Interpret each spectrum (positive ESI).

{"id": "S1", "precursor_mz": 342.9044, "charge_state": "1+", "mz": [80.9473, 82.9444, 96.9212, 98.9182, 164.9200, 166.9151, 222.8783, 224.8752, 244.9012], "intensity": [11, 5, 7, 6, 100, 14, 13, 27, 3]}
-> Reads as inorganic or metal-containing ion. (p = 0.80). Elutes at 0.6 min.

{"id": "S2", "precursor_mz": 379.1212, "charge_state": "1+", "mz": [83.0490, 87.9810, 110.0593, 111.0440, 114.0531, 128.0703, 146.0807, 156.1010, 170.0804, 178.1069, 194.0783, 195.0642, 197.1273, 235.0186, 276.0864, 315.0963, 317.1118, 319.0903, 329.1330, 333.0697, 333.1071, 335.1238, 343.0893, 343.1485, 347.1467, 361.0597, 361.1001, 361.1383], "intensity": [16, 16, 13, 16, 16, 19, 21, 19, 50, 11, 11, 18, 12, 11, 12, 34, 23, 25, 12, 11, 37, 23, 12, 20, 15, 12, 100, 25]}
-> By mass alone: 170.0804 C8H12NO3+, 156.1010 C8H14NO2+, 146.0807 C6H12NO3+, 128.0703 C6H10NO2+, 111.0440 C6H7O2+, 110.0593 C6H8NO+, 83.0490 C5H7O+. No confident formula. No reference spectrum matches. Elutes at 0.9 min.

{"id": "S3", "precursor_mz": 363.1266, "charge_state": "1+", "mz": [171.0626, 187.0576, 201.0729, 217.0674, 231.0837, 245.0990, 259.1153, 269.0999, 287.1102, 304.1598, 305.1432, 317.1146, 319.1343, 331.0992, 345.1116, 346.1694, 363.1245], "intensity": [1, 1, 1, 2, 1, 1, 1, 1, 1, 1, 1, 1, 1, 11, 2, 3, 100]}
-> Losses from the precursor: CH4O to 331.0992, C6H10O4 to 217.0674. Candidate ion formulas, none certain: C13H24NaO10+ 0.12. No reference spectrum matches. Elutes at 0.9 min.

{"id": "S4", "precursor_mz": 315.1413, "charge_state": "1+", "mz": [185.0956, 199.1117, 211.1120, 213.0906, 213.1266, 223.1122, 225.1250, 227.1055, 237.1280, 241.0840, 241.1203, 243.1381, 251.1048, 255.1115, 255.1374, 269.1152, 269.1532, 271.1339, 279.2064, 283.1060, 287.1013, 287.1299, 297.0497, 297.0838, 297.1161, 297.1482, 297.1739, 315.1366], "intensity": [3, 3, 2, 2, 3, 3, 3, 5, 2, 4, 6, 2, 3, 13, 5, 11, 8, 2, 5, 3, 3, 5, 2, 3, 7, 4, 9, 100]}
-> Reads as calcium adduct ion (CaC13H27N2O2S+). (p = 0.58). Elutes at 4.1 min.

{"id": "S5", "precursor_mz": 348.2379, "charge_state": "1+", "mz": [229.1428, 230.1461, 348.2417], "intensity": [100, 14, 21], "annotation": ["C12H21O4+", "", ""]}
-> Ion formula probably C17H34NO6+. (p = 0.67). Elutes at 4.5 min.

{"id": "S6", "precursor_mz": 750.4474, "charge_state": "1+", "mz": [87.0436, 89.0592, 125.0589, 133.0854, 143.0697, 169.0853, 177.1115, 187.0959, 201.1125, 213.1114, 215.1266, 231.1220, 275.1481, 319.1739], "intensity": [4, 28, 2, 24, 6, 15, 5, 100, 3, 5, 5, 25, 22, 7], "annotation": ["", "C4H9O2+", "", "C6H13O3+", "C7H11O3+", "C9H13O3+", "C8H17O4+", "C9H15O4+", "", "C11H17O4+", "C11H19O4+", "C11H19O5+", "C13H23O6+", "C15H27O7+"]}
-> Likely formula C33H64O17 ([M+NH4]+, ion C33H68NO17+). (p = 0.88). Elutes at 5.5 min.
Structure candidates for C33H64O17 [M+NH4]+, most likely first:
O=C(O)CCCCCC(=O)OCCOCCOCCOCCOCCOCCOCCOCCOCCOCCOCCOCCOCCO (in silico), p=11%
CC(OCCOCCOCCOCCOCCOCCOCCOCCOCCOCCOCCOCCOCCOCCO)=C(C)C(=O)O, p=4%
something else, p=85%

{"id": "S7", "precursor_mz": 541.3210, "charge_state": "1+", "mz": [89.0593, 109.0646, 111.0803, 114.9128, 135.0803, 139.0755, 143.0702, 159.0798, 161.0963, 175.1126, 183.1017, 197.0768, 197.8931, 201.1119, 203.1062, 205.1227, 215.1270, 217.1224, 225.1273, 229.1422, 245.1390, 253.1233, 283.1650, 319.8159, 367.1373, 381.1507, 395.1681, 523.2357], "intensity": [8, 3, 4, 3, 3, 4, 2, 2, 4, 3, 6, 2, 2, 4, 3, 2, 100, 3, 4, 26, 4, 5, 4, 2, 4, 6, 6, 5], "annotation": ["C4H9O2+", "", "C7H11O+", "", "", "C8H11O2+", "", "", "", "", "C10H15O3+", "", "", "", "", "", "C11H19O4+", "", "C16H17O+", "C12H21O4+", "", "", "", "", "", "", "", ""]}
-> Ion formula probably C25H49O12+. This ion alone may not settle the call. (p = 0.64). Elutes at 6.6 min.

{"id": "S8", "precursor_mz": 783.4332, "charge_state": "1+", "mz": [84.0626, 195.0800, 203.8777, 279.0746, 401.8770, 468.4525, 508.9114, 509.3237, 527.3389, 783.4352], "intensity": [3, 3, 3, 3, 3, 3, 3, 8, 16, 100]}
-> Ion formula C35H68NaO17+; adduct and structure open. This ion alone may not settle the call. Elutes at 6.9 min.

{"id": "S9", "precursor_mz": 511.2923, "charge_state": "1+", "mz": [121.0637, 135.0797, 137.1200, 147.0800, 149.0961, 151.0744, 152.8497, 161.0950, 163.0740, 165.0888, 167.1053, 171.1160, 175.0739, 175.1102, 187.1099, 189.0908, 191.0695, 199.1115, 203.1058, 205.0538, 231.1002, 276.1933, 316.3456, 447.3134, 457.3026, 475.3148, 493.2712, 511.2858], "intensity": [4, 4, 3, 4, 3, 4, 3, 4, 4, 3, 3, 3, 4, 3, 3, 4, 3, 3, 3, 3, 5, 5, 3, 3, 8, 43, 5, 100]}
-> Losses from the precursor: HCl to 475.3148. By mass alone: 171.1160 C13H15+, 135.0797 C9H11O+. No confident formula. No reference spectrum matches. Elutes at 6.9 min.

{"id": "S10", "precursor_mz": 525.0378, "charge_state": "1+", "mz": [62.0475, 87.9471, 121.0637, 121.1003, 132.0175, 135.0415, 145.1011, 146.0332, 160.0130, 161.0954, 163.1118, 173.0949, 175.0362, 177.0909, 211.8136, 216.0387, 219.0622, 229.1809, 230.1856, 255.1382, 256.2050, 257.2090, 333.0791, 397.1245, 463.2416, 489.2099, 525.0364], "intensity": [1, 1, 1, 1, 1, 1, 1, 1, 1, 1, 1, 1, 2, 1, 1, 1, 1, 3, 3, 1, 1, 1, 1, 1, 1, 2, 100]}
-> By mass alone: 145.1011 C11H13+, 121.1003 C9H13+. No confident formula. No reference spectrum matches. Elutes at 7.7 min.

{"id": "S11", "precursor_mz": 339.1776, "charge_state": "1+", "mz": [95.0848, 107.0848, 121.1007, 159.1167, 161.0956, 165.0154, 173.0955, 183.1156, 197.0782, 201.1254, 239.1421, 243.1376, 251.1050, 251.1418, 265.1189, 265.1593, 279.1356, 279.1729, 281.1517, 293.1520, 293.1892, 295.1657, 303.1184, 303.1558, 311.2002, 321.1119, 321.1460, 321.1825], "intensity": [16, 19, 17, 14, 15, 54, 20, 14, 100, 15, 14, 23, 16, 14, 19, 33, 27, 15, 15, 19, 33, 19, 13, 45, 22, 15, 29, 38], "annotation": ["C7H11+", "C8H11+", "C9H13+", "C12H15+", "C11H13O+", "C6H6NaO4+", "C12H13O+", "C14H15+", "C8H14NaO4+", "", "", "C16H19O2+", "", "", "", "", "", "", "", "", "", "", "", "", "", "", "", ""]}
-> Ion formula probably C16H28NaO6+. (p = 0.83). Elutes at 8.3 min.

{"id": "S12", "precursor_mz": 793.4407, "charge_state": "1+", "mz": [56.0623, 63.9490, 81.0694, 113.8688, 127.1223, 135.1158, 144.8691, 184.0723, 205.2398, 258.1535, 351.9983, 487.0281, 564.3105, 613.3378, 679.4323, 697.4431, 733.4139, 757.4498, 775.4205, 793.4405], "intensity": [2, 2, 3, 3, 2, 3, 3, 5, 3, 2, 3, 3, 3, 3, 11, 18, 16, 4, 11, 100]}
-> By mass alone: 135.1158 C10H15+, 127.1223 C7H15N2+, 81.0694 C6H9+. No confident formula. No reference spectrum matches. Elutes at 8.3 min.

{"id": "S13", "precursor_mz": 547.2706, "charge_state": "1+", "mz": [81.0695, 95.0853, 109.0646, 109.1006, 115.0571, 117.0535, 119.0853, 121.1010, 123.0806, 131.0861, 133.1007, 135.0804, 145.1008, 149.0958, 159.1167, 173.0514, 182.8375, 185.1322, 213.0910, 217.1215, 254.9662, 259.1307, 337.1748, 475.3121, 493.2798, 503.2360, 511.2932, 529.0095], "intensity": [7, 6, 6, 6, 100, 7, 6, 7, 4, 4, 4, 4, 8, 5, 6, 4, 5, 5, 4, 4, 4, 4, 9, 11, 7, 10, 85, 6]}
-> Losses from the precursor: HCl to 511.2932. By mass alone: 159.1167 C12H15+, 149.0958 C10H13O+, 145.1008 C11H13+, 121.1010 C9H13+, 119.0853 C9H11+, 109.1006 C8H13+, 109.0646 C7H9O+, 95.0853 C7H11+, 81.0695 C6H9+. No confident formula. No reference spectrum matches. Elutes at 8.4 min.

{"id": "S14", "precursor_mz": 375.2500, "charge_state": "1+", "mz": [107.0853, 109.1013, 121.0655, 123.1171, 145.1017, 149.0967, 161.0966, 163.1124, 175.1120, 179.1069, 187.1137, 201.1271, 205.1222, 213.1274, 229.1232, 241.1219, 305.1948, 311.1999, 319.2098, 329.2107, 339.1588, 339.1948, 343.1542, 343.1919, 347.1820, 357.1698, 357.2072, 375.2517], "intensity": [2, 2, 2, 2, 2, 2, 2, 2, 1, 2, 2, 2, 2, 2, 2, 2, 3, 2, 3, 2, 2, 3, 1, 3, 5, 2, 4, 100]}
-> By mass alone: 109.1013 C8H13+, 107.0853 C8H11+. No confident formula. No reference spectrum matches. Elutes at 8.9 min.

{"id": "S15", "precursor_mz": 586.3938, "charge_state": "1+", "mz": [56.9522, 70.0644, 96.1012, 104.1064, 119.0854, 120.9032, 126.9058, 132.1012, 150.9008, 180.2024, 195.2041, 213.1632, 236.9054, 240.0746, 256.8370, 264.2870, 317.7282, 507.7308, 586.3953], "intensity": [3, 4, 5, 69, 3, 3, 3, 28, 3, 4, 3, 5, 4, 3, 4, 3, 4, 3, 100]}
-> By mass alone: 132.1012 C6H14NO2+, 104.1064 C5H14NO+, 70.0644 C4H8N+. Commonly read as 104.1064 (choline), though other structures fit. Candidate ion formulas, none certain: C31H56NO9+ 0.21. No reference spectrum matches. Elutes at 9.1 min.

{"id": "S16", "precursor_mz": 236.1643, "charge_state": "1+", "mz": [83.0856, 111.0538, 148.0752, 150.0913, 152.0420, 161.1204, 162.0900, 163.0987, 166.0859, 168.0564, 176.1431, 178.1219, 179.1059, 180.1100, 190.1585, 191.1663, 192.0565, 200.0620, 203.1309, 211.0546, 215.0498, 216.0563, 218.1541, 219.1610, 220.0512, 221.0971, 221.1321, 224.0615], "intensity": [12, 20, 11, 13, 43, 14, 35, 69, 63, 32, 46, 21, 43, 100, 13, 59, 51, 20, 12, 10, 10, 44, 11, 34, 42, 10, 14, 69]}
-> Losses from the precursor: H2O to 218.1541, CH2O2 to 190.1585, C2H4O2 to 176.1431. By mass alone: 166.0859 C9H12NO2+, 150.0913 C9H12NO+, 83.0856 C6H11+. No confident formula. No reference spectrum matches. Elutes at 9.6 min.

{"id": "S17", "precursor_mz": 263.2366, "charge_state": "1+", "mz": [57.0697, 67.0538, 81.0694, 93.0691, 95.0849, 107.0851, 109.1006, 119.0847, 121.1008, 123.1163, 133.1006, 135.1160, 137.1325, 147.1160, 149.1322, 151.0743, 151.1475, 161.1313, 163.1470, 165.1630, 175.1474, 189.1622, 203.1423, 207.1372, 221.1317, 245.1531, 245.2254, 263.2359], "intensity": [2, 2, 9, 2, 11, 4, 10, 2, 5, 8, 5, 5, 3, 5, 3, 2, 4, 4, 4, 3, 4, 3, 3, 43, 3, 3, 21, 100], "annotation": ["C4H9+", "C5H7+", "C6H9+", "C7H9+", "C7H11+", "C8H11+", "C8H13+", "C9H11+", "C9H13+", "C9H15+", "C10H13+", "C10H15+", "C10H17+", "C11H15+", "C11H17+", "", "C11H19+", "C12H17+", "C12H19+", "C12H21+", "C13H19+", "C14H21+", "", "", "", "", "C18H29+", "C18H31O+ (precursor)"]}
-> Ion formula C18H31O+; adduct and structure open. Likely class: Fatty Acyls. (p = 1.00). Elutes at 9.8 min.

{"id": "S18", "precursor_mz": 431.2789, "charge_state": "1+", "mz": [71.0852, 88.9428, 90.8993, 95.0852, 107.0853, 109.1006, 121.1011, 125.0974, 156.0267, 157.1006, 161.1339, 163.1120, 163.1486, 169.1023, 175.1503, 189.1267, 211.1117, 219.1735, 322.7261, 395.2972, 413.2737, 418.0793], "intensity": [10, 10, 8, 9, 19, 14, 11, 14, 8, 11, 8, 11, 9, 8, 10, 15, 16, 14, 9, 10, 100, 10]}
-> Ion formula probably C26H39O5+. Elutes at 10.1 min.

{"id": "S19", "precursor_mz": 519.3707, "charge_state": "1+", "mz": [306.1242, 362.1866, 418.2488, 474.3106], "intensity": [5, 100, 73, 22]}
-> Losses from the precursor: C2H7N to 474.3106. Candidate ion formulas, none certain: C30H52N2O3P+ 0.12. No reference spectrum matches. Elutes at 10.8 min.

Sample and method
Source given for the study: environmental samples
Acquired on: LTQ Orbitrap Elite
Study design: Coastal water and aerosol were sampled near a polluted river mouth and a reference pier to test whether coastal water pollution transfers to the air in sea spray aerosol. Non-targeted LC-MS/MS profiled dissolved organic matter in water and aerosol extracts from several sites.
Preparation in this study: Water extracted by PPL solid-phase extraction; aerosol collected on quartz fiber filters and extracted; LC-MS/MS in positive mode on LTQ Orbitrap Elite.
This injection: setting: surf zone; material: seawater or river water; extract: PPL solid-phase extraction; method: LC-MS/MS positive mode, LTQ Orbitrap Elite; latitude and longitude as deposited: 32.87 N, 117.26 W
Project: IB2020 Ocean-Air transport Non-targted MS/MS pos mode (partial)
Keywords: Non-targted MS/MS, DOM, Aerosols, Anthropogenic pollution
